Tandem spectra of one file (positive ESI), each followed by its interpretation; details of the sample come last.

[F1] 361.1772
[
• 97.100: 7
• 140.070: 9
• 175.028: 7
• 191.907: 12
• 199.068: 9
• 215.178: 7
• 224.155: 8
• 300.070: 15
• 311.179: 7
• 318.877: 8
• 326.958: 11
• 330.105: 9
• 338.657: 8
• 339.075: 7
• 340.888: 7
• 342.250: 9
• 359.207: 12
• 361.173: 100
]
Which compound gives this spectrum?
Fragments with one fitting formula: 140.070 C7H10NO2+, 97.100 C7H13+. Retention time: 5.6 min.

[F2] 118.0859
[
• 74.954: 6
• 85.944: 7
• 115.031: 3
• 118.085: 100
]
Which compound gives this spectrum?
The ion is C5H12NO2+. Retention time: 5.6 min.

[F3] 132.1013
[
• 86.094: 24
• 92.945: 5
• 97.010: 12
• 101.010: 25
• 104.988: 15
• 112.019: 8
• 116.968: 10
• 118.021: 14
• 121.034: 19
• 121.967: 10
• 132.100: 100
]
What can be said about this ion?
Ion formula probably C6H14NO2+. This scan alone may not settle the call. Retention time: 5.8 min.

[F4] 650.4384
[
• 184.071: 100 C9H12O4+•
• 185.075: 6
• 650.438: 48
]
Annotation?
Ion formula probably C33H65NO9P+. This scan alone may not settle the call. Retention time: 5.9 min.

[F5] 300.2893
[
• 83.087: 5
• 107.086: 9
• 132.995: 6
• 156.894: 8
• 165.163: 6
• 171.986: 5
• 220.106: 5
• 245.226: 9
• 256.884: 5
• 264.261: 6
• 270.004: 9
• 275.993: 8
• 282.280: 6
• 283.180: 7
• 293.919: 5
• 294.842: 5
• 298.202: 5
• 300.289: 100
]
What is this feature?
The ion is C18H38NO2+. Retention time: 5.9 min.

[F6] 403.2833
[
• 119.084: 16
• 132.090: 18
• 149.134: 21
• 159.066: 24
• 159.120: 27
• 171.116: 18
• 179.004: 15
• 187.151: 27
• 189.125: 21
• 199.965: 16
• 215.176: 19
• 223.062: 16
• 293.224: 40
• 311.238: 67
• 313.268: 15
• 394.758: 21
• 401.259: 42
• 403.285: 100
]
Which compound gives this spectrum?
Ion formula probably C25H39O4+. Some main peaks are unassigned, so the spectrum may be mixed. Retention time: 6.1 min.

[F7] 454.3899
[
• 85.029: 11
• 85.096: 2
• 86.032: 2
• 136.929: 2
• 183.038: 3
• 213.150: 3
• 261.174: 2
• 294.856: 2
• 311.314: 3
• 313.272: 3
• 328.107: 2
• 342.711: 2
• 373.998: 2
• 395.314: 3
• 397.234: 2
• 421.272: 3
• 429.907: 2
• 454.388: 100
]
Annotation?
Ion formula probably C27H52NO4+. This scan alone may not settle the call. Retention time: 6.1 min.

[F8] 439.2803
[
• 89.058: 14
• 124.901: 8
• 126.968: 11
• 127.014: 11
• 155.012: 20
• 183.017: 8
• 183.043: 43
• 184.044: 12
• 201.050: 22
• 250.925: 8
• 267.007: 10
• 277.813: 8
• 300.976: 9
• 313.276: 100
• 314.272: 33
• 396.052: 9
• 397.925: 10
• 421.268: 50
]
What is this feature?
Ion formula probably C21H44O7P+. This scan alone may not settle the call. Retention time: 6.1 min.

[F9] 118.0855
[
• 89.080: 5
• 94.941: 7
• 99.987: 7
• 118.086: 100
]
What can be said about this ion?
Ion formula probably C5H12NO2+. This scan alone may not settle the call. Retention time: 6.1 min.

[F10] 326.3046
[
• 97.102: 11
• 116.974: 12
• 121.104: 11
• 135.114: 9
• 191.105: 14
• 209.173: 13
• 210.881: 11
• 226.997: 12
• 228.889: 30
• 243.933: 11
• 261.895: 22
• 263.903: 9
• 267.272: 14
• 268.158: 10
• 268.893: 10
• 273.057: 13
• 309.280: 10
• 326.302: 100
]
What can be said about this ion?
Ion formula probably C20H40NO2+. Some main peaks are unassigned, so the spectrum may be mixed. Retention time: 6.2 min.

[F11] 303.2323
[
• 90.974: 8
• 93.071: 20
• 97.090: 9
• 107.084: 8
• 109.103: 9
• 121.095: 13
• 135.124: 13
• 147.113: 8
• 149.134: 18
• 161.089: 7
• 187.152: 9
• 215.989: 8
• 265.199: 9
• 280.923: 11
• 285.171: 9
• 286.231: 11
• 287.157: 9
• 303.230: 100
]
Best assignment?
Ion formula probably C20H31O2+. This scan alone may not settle the call. Retention time: 6.3 min.

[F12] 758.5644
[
• 184.073: 100 C5H15NO4P+
• 185.073: 15
• 577.539: 4
• 756.536: 4
• 758.568: 42 C42H81NO8P+ (precursor)
]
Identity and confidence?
A weak lead: PC 34:2, C42H80NO8P, [M+H]+. This scan alone may not settle the call. Retention time: 6.3 min.

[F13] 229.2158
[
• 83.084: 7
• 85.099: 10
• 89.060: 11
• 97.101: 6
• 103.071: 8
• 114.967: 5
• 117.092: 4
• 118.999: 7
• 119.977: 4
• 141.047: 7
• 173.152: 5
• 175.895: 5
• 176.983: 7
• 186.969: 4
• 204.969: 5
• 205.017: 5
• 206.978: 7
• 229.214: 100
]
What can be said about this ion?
The ion is C14H29O2+. Retention time: 6.3 min.

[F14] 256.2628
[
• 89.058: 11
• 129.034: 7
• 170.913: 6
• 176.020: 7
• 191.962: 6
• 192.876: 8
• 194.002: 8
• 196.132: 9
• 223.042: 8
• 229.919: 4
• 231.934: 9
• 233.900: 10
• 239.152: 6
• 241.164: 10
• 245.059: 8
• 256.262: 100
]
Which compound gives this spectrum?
Ion formula probably C16H34NO+. This scan alone may not settle the call. Retention time: 6.5 min.

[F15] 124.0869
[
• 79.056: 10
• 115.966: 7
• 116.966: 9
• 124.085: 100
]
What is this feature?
Likely formula C6H9N3 ([M+H]+, ion C6H10N3+). Retention time: 6.6 min.

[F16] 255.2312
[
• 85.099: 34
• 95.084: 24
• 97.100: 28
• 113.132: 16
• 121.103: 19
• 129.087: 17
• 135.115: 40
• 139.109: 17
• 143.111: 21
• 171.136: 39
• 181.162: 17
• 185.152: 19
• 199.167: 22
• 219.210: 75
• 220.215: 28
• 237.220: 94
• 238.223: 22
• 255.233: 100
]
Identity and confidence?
Losses from the precursor: H2O to 237.220, 2 H2O to 219.210, C4H8 to 199.167. Fragments with one fitting formula: 113.132 C8H17+, 97.100 C7H13+. Retention time: 6.7 min.

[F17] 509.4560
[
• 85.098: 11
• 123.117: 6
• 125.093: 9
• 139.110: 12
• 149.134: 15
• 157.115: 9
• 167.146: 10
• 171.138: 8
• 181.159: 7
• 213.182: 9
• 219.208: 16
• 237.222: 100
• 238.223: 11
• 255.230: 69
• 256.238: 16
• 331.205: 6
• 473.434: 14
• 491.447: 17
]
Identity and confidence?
The ion is C32H61O4+. This scan alone may not settle the call. Retention time: 6.7 min.

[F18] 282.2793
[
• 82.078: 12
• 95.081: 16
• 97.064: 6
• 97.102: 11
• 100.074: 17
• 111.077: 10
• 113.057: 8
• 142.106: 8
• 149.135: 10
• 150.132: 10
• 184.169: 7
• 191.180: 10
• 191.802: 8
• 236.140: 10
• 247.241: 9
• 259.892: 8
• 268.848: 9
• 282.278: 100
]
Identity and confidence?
The ion is C18H36NO+. This scan alone may not settle the call. Retention time: 6.8 min.

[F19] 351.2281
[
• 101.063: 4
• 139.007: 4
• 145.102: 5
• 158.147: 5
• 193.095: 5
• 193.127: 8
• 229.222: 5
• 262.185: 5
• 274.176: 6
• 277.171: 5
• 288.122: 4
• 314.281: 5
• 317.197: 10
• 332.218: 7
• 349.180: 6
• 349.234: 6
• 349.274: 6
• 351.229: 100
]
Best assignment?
The ion is C22H32NaO2+. Another ion of the same compound would help confirm this. Retention time: 6.8 min.

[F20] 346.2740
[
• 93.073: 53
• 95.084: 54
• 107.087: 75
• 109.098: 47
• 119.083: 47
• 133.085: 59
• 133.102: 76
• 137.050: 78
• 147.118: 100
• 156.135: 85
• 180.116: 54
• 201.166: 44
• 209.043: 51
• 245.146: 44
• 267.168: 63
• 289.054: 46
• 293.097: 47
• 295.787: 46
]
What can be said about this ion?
Ion formula probably C22H36NO2+. Another ion of the same compound would help confirm this. Some main peaks are unassigned, so the spectrum may be mixed. Retention time: 6.8 min.

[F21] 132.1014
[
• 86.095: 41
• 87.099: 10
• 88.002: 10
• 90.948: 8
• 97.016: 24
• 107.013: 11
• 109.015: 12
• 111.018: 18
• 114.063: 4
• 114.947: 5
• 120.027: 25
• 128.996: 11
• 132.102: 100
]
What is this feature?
Ion formula probably C6H14NO2+. Retention time: 6.9 min.

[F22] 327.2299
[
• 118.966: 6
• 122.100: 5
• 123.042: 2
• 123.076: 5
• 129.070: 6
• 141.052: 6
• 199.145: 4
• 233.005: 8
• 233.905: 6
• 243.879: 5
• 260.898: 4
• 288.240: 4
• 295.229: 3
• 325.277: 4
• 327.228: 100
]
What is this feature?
The ion is C20H32NaO2+. Another ion of the same compound would help confirm this. Retention time: 7.0 min.

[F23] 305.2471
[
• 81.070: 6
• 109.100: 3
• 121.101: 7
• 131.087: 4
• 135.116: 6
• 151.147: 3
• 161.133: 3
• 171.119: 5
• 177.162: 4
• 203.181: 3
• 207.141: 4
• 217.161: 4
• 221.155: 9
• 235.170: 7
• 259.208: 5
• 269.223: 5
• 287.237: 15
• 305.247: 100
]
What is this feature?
The ion is C20H33O2+. Retention time: 7.0 min.

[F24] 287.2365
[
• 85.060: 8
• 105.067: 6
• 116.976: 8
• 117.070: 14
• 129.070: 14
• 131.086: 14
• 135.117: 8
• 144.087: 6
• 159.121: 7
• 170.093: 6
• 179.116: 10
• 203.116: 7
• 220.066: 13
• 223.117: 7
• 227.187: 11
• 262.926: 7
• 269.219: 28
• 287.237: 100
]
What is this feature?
Likely formula C20H30O ([M+H]+, ion C20H31O+). Retention time: 7.0 min.

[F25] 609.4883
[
• 81.070: 7 C6H9+
• 93.068: 6
• 121.100: 17 C9H13+
• 135.112: 7
• 161.132: 12 C12H17+
• 177.164: 6 C13H21+
• 187.145: 7
• 191.178: 11 C14H23+
• 207.136: 12
• 221.152: 11
• 223.180: 7
• 235.164: 10
• 269.224: 7
• 287.232: 8
• 291.233: 6
• 305.247: 100 C20H33O2+
• 306.252: 9
• 609.485: 28 C40H65O4+ (precursor)
]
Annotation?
Ion formula probably C40H65O4+. This scan alone may not settle the call. Retention time: 7.0 min.

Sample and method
Organism: Mus musculus
Acquired on: Bruker impact HD (Q-TOF)
Preparation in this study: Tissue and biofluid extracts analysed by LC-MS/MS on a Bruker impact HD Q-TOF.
Time: embryonic day 17.5
Project: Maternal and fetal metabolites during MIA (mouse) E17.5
Tags: Microbiome, pregnancy, fetomaternal
